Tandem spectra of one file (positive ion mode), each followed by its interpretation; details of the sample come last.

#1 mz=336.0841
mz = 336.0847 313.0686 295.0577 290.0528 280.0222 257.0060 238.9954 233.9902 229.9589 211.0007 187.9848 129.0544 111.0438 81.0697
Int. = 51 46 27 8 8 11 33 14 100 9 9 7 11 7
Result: Fragments with one fitting formula: 129.0544 C6H9O3+, 111.0438 C6H7O2+, 81.0697 C6H9+. tR 8.7 min.

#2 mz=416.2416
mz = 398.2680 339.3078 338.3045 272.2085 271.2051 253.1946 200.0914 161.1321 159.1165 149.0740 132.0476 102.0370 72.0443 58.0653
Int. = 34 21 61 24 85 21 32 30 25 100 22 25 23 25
label = - - - - [C19H27O+ (C5H7NO4 lost)] [C19H25+ (C5H9NO5 lost)] [C9H14NO4+] [C12H17+] [C12H15+] - - - [C3H6NO+] [C3H8N+]
Result: Likely formula C24H33NO5 ([M+H]+, ion C24H34NO5+). This scan alone may not settle the call. Estimated probability 0.75. tR 8.7 min.

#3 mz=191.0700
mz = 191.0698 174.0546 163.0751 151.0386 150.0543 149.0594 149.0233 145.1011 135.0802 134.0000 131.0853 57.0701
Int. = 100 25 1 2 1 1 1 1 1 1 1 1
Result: Reads as calcium adduct ion (CaC5H15N2O3+). This scan alone may not settle the call. Estimated probability 0.73. tR 8.7 min.

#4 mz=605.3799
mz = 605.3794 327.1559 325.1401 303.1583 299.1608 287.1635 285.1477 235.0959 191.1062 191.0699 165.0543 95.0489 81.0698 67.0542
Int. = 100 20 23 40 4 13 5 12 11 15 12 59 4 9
label = [C36H54NaO6+ precursor] [C18H24NaO4+] [C18H22NaO4+] [C18H23O4+] [C17H24NaO3+] [C18H23O3+] [C18H21O3+] [C13H15O4+] [C12H15O2+] [C11H11O3+] [C9H9O3+] [C6H7O+] [C6H9+] [C5H7+]
Result: Likely formula C36H54O6 ([M+Na]+, ion C36H54NaO6+). This scan alone may not settle the call. Estimated probability 0.75. tR 8.8 min.

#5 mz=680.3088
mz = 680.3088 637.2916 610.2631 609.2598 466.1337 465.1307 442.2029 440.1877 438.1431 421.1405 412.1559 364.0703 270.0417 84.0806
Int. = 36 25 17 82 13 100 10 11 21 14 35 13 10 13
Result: Fragments with one fitting formula: 84.0806 C5H10N+. tR 8.8 min.

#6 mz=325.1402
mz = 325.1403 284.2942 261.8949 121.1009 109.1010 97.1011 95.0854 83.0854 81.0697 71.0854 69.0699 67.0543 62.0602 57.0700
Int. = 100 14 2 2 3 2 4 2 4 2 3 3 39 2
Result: Best ion formula, uncertain: C18H22NaO4+. Another ion of the same compound would help confirm this. tR 8.8 min.

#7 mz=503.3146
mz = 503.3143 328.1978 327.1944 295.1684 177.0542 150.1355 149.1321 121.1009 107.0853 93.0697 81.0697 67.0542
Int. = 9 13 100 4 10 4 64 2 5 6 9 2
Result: Candidate ion formulas, none certain: C33H43O4+ (86% of fragment height). Assuming C33H43O4+: peaks explained: 327.1944 C21H27O3+, 295.1684 C20H23O2+, 177.0542 C10H9O3+, 149.1321 C11H17+, 107.0853 C8H11+, 93.0697 C7H9+, 81.0697 C6H9+. tR 8.8 min.

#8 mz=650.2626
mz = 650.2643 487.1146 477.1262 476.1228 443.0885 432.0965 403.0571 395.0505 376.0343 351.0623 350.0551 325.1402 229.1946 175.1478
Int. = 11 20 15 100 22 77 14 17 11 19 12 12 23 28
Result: Unknown. tR 8.8 min.

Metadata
Source: Alternaria
Mass spectrometer: Q Exactive
Study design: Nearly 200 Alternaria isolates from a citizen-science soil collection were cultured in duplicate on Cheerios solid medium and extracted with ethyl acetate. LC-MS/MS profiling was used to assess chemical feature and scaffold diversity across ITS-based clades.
Extract: ethyl acetate
Material: fungal culture extract
Time: 3 weeks
Method: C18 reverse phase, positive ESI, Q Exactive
Project: Chemical and Genetic Fungal Diversity
